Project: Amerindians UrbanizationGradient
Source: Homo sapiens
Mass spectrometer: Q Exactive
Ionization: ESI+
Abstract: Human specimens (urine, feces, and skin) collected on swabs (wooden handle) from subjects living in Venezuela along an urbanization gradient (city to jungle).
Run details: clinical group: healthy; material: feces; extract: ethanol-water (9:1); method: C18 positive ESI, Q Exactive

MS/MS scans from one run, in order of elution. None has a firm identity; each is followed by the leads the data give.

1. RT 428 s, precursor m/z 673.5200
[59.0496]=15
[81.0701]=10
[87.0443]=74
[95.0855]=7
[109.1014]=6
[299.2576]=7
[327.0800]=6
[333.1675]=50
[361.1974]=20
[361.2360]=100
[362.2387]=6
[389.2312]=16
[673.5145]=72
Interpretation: Small ions: 109.1014 C8H13+, 95.0855 C7H11+, 87.0443 C4H7O2+, 81.0701 C6H9+, 59.0496 C3H7O+. Formula: undetermined. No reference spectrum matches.

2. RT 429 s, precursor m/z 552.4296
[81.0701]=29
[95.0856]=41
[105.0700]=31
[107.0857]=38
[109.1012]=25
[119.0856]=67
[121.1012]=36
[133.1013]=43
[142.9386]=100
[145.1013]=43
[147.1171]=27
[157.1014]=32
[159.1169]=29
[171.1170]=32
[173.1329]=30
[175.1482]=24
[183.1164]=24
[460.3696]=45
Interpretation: Small ions: 173.1329 C13H17+, 171.1170 C13H15+, 159.1169 C12H15+, 157.1014 C12H13+, 147.1171 C11H15+, 145.1013 C11H13+, 119.0856 C9H11+, 109.1012 C8H13+, 107.0857 C8H11+, 105.0700 C8H9+, 95.0856 C7H11+, 81.0701 C6H9+. Formula: undetermined. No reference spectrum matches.

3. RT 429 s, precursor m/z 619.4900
[81.0700]=10 C6H9+
[95.0855]=7 C7H11+
[202.0838]=16
[307.1877]=100 C16H28NaO4+
[311.2940]=8 C20H39O2+
[315.1670]=23
[327.1680]=6
[578.5112]=7
[619.4915]=65 C36H68NaO6+ precursor
Interpretation: Best ion formula, uncertain: C36H68NaO6+. (p = 0.63)

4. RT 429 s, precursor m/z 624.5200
[81.0700]=12 C6H9+
[95.0855]=14 C7H11+
[99.0440]=16 C5H7O2+
[109.1013]=19 C8H13+
[125.0600]=13 C7H9O2+
[125.0963]=11 C8H13O+
[133.1014]=18
[149.0964]=12 C10H13O+
[151.1120]=17 C10H15O+
[153.0911]=26 C9H13O2+
[165.0911]=28 C10H13O2+
[167.1069]=28 C10H15O2+
[183.1017]=100 C10H15O3+
[195.1016]=53 C11H15O3+
[209.1176]=14 C12H17O3+
[213.1121]=23 C11H17O4+
[277.1796]=37 C17H25O3+
[295.1900]=45 C17H27O4+
Interpretation: Best ion formula, uncertain: C37H70NO6+. (p = 0.52)

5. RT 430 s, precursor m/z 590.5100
[69.0704]=2 C5H9+
[71.0860]=2 C5H11+
[81.0703]=6 C6H9+
[93.0701]=2 C7H9+
[95.0858]=5 C7H11+
[107.0858]=2 C8H11+
[109.1011]=2 C8H13+
[121.1014]=2
[123.1174]=1 C9H15+
[145.1016]=2 C11H13+
[159.1172]=2 C12H15+
[235.0973]=5
[236.8464]=2
[270.2806]=1 C17H36NO+
[276.1653]=2
[395.3680]=9
[511.0463]=2
[590.5136]=100 C35H69NNaO4+ precursor
Interpretation: The ion is C35H69NNaO4+. Another ion of the same compound would help confirm this. (p = 0.96)

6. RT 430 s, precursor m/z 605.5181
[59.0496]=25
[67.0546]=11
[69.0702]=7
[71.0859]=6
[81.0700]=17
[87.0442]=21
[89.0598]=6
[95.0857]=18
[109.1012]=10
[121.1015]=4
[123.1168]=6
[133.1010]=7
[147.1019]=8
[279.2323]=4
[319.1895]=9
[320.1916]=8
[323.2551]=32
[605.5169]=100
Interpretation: Small ions: 123.1168 C9H15+, 109.1012 C8H13+, 95.0857 C7H11+, 89.0598 C4H9O2+, 87.0442 C4H7O2+, 81.0700 C6H9+, 71.0859 C5H11+, 69.0702 C5H9+, 67.0546 C5H7+, 59.0496 C3H7O+. Often a marker: 89.0598 (polyethylene glycol unit); isomers are possible. Formula: undetermined. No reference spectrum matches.

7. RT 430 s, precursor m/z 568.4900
[81.0701]=18 C6H9+
[83.0857]=15 C6H11+
[85.0649]=28 C5H9O+
[95.0856]=16 C7H11+
[99.0441]=92 C5H7O2+
[101.0598]=38 C5H9O2+
[113.0598]=32 C6H9O2+
[129.0547]=16 C6H9O3+
[133.1013]=44
[147.1169]=18 C11H15+
[157.1014]=14 C12H13+
[175.1119]=52 C12H15O+
[193.1225]=70 C12H17O2+
[211.1330]=79 C12H19O3+
[252.2682]=18 C17H34N+
[264.2685]=100 C18H34N+
[267.2316]=14 C17H31O2+
[550.5198]=37
Interpretation: Likely formula C34H65NO5 ([M+H]+, ion C34H66NO5+). This scan alone may not settle the call. (p = 0.71).
Chance of each structure for C34H65NO5 [M+H]+: CC(C)CCCCCCCCCCCC(=O)OC(CCCCCCCCCCCC(C)C)CC(=O)NCC(=O)O 0.30; not listed 0.70

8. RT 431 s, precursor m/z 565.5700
[264.2684]=13 C18H34N+
[281.2947]=29 C18H37N2+
[282.2787]=100 C18H36NO+
[283.2826]=6
[299.3051]=23 C18H39N2O+
[309.3259]=34 C20H41N2+
[310.3096]=93 C20H40NO+
[311.3128]=7
[327.3372]=24 C20H43N2O+
[565.5681]=9 C36H73N2O2+ precursor
Interpretation: Likely N-[2-(hexadecanoylamino)ethyl]octadecanamide, CCCCCCCCCCCCCCCCCC(=O)NCCNC(=O)CCCCCCCCCCCCCCC or a close isomer (C36H72N2O2, [M+H]+). (p = 0.73).
Chance of each structure for C36H72N2O2 [M+H]+: N-[2-(hexadecanoylamino)ethyl]octadecanamide, CCCCCCCCCCCCCCCCCC(=O)NCCNC(=O)CCCCCCCCCCCCCCC 0.73; not listed 0.27

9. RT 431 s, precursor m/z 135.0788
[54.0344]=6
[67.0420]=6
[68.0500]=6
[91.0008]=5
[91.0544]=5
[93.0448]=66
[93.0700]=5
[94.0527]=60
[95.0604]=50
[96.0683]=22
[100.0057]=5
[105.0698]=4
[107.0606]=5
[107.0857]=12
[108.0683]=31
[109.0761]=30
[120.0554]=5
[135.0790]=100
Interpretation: Losses from the precursor: HCN to 108.0683. Small ions: 120.0554 C6H6N3+, 107.0857 C8H11+, 107.0606 C6H7N2+, 105.0698 C8H9+, 95.0604 C5H7N2+, 93.0700 C7H9+, 93.0448 C5H5N2+, 91.0544 C7H7+, 68.0500 C4H6N+. Formula: undetermined. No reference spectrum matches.

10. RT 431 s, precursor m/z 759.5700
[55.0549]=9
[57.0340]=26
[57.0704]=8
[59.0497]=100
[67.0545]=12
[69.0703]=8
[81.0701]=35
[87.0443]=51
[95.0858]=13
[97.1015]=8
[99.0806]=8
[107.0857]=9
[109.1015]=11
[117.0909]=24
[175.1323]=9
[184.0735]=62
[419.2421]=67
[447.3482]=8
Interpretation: Small ions: 109.1015 C8H13+, 107.0857 C8H11+, 97.1015 C7H13+, 95.0858 C7H11+, 87.0443 C4H7O2+, 81.0701 C6H9+, 69.0703 C5H9+, 67.0545 C5H7+, 59.0497 C3H7O+, 57.0704 C4H9+, 57.0340 C3H5O+, 55.0549 C4H7+. Candidate ion formulas, none certain: C46H80O6P+ 0.16. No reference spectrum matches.

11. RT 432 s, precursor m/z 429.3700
[57.0705]=5 C4H9+
[60.0813]=12
[71.0859]=4 C5H11+
[85.0286]=100 C4H5O2+
[86.0319]=6
[163.1120]=6 C11H15O+
[165.0912]=32 C10H13O2+
[429.3762]=32 C29H49O2+ precursor
Interpretation: Best ion formula, uncertain: C29H49O2+. This scan alone may not settle the call. (p = 0.88).
Chance of each structure for C29H48O2 [M+H]+: Cc1c(C)c2c(c(C)c1O)CCC(C)(C=CCC(C)CCCC(C)CCCC(C)C)O2 0.21; not listed 0.79

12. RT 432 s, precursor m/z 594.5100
[81.0702]=14 C6H9+
[95.0856]=14 C7H11+
[99.0442]=30 C5H7O2+
[113.0595]=8 C6H9O2+
[133.1013]=19
[142.9386]=68
[175.1116]=18 C12H15O+
[180.1018]=22 C10H14NO2+
[193.1224]=22 C12H17O2+
[211.1329]=31 C12H19O3+
[236.2379]=42 C16H30N+
[264.2695]=14 C18H34N+
[292.2992]=7 C20H38N+
[309.3257]=28
[310.3095]=100 C20H40NO+
[311.3127]=31
[327.3369]=24
[345.1819]=16
Interpretation: Best ion formula, uncertain: C36H68NO5+. This scan alone may not settle the call. (p = 0.71)

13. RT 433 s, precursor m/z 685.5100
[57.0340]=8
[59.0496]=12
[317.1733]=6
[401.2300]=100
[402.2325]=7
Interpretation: Small ions: 59.0496 C3H7O+, 57.0340 C3H5O+. Candidate ion formulas, none certain: C36H69N4O8+ 0.14. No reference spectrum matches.

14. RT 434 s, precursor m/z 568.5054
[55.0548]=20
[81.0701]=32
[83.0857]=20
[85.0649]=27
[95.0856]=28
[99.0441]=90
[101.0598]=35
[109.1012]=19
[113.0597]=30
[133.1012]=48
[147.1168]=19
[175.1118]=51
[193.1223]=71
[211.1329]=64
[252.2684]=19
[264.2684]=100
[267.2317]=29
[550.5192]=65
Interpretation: Small ions: 147.1168 C11H15+, 109.1012 C8H13+, 95.0856 C7H11+, 83.0857 C6H11+, 81.0701 C6H9+, 55.0548 C4H7+. Candidate ion formulas, none certain: C38H66NO2+ 0.16. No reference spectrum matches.

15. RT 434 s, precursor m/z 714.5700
[76.0395]=23 C2H6NO2+
[81.0700]=9 C6H9+
[95.0855]=9 C7H11+
[107.0855]=9 C8H11+
[121.1010]=10
[135.1169]=13 C10H15+
[158.0814]=13 C7H12NO3+
[161.1325]=11 C12H17+
[201.1637]=12 C15H21+
[211.1484]=11 C16H19+
[215.1792]=20 C16H23+
[229.1594]=10 C16H21O+
[229.1950]=8 C17H25+
[321.2576]=20 C24H33+
[339.2682]=39 C24H35O+
[401.2295]=15
[414.3003]=100 C26H40NO3+
[415.3037]=11
Interpretation: Likely formula C44H75NO6 ([M+H]+, ion C44H76NO6+). (p = 0.80).
Chance of each structure for C44H75NO6 [M+H]+: CCCCCCCCC=CCCCCCCCC(=O)OC1CCC2(C)C(CCC3C2CC(O)C2(C)C(C(C)CCC(=O)NCC(=O)O)CCC32)C1 (in silico) 0.12; CCCCCCCCC=CCCCCCCCC(=O)OC1CC2CC(O)CCC2(C)C2CCC3(C)C(C(C)CCC(=O)NCC(=O)O)CCC3C12 (in silico) 0.04; not listed 0.84

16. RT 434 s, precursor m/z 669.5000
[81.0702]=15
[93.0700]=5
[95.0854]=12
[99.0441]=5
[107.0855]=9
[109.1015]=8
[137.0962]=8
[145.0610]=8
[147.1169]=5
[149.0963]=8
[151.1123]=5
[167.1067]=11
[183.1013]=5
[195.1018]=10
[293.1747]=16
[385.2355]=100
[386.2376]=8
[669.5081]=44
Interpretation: Small ions: 109.1015 C8H13+, 107.0855 C8H11+, 95.0854 C7H11+, 81.0702 C6H9+. Formula: undetermined. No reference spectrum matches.

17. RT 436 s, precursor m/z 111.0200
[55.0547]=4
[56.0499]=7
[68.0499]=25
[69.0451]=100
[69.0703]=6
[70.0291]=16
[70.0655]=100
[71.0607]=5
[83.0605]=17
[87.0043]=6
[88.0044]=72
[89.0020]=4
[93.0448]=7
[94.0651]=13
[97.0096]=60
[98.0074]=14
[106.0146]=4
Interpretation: Formula: undetermined. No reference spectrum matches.

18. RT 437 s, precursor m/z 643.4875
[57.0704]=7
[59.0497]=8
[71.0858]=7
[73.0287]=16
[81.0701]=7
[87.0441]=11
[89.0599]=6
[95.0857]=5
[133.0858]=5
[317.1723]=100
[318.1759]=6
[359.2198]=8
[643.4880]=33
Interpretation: Small ions: 89.0599 C4H9O2+, 87.0441 C4H7O2+, 81.0701 C6H9+, 73.0287 C3H5O2+, 71.0858 C5H11+, 59.0497 C3H7O+, 57.0704 C4H9+. Candidate ion formulas, none certain: C35H67N2O8+ 0.20. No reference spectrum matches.

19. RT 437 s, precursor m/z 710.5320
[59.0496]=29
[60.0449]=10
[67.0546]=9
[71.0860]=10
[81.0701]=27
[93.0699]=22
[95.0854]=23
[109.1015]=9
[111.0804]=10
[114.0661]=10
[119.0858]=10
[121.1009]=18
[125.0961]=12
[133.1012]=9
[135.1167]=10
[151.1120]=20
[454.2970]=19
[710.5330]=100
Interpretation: Small ions: 135.1167 C10H15+, 119.0858 C9H11+, 109.1015 C8H13+, 95.0854 C7H11+, 93.0699 C7H9+, 81.0701 C6H9+, 71.0860 C5H11+, 67.0546 C5H7+, 60.0449 C2H6NO+, 59.0496 C3H7O+. Candidate ion formulas, none certain: C39H72N3O8+ 0.19. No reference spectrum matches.

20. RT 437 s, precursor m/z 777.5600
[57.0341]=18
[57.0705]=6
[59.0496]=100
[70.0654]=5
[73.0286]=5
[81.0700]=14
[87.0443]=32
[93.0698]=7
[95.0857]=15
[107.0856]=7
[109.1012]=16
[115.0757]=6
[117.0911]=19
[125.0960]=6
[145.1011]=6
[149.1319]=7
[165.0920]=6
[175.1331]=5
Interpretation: Small ions: 165.0920 C10H13O2+, 149.1319 C11H17+, 145.1011 C11H13+, 115.0757 C6H11O2+, 109.1012 C8H13+, 107.0856 C8H11+, 95.0857 C7H11+, 93.0698 C7H9+, 87.0443 C4H7O2+, 81.0700 C6H9+, 73.0286 C3H5O2+, 70.0654 C4H8N+, 59.0496 C3H7O+, 57.0705 C4H9+, 57.0341 C3H5O+. Formula: undetermined. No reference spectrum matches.

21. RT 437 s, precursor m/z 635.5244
[57.0704]=4 C4H9+
[59.0497]=7 C3H7O+
[71.0858]=3 C5H11+
[81.0701]=5 C6H9+
[83.0857]=3 C6H11+
[87.0442]=15 C4H7O2+
[95.0854]=6 C7H11+
[107.0859]=4 C8H11+
[109.1013]=3 C8H13+
[119.0858]=3 C9H11+
[299.2586]=4 C18H35O3+
[313.2736]=9 C19H37O3+
[314.2763]=3
[321.0564]=4
[503.2974]=10
[519.2511]=6
[618.3273]=3
[635.5232]=100 C39H71O6+ precursor
Interpretation: Best ion formula, uncertain: C39H71O6+. (p = 0.61)

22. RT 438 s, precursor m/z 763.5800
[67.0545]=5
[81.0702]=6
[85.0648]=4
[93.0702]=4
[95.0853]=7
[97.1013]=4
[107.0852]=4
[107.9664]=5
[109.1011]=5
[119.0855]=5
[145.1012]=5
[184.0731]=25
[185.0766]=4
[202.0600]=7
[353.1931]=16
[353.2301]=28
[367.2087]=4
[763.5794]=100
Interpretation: Small ions: 145.1012 C11H13+, 119.0855 C9H11+, 109.1011 C8H13+, 107.0852 C8H11+, 97.1013 C7H13+, 95.0853 C7H11+, 93.0702 C7H9+, 81.0702 C6H9+, 67.0545 C5H7+. Formula: undetermined. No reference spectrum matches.

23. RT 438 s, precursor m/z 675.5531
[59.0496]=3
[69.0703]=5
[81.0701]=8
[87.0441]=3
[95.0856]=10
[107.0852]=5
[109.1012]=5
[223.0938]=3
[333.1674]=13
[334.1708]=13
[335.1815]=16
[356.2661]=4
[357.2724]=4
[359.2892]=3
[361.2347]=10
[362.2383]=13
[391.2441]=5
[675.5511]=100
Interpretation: Small ions: 109.1012 C8H13+, 107.0852 C8H11+, 95.0856 C7H11+, 87.0441 C4H7O2+, 81.0701 C6H9+, 69.0703 C5H9+, 59.0496 C3H7O+. Formula: undetermined. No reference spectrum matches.

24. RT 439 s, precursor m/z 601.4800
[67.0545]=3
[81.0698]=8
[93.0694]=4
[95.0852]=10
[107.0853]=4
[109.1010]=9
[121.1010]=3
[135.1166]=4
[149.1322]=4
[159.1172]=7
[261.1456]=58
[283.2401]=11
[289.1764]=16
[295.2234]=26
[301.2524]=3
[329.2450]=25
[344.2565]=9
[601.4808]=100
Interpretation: Small ions: 159.1172 C12H15+, 149.1322 C11H17+, 135.1166 C10H15+, 109.1010 C8H13+, 107.0853 C8H11+, 95.0852 C7H11+, 93.0694 C7H9+, 81.0698 C6H9+, 67.0545 C5H7+. Candidate ion formulas, none certain: C33H65N2O7+ 0.12. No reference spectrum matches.

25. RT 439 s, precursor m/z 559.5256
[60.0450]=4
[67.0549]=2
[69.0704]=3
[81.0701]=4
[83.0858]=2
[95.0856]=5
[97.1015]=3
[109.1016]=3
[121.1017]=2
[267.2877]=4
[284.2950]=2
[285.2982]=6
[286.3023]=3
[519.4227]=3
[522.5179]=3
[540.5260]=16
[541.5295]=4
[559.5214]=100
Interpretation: Small ions: 109.1016 C8H13+, 97.1015 C7H13+, 95.0856 C7H11+, 83.0858 C6H11+, 81.0701 C6H9+, 69.0704 C5H9+, 67.0549 C5H7+, 60.0450 C2H6NO+. Formula: undetermined. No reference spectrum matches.
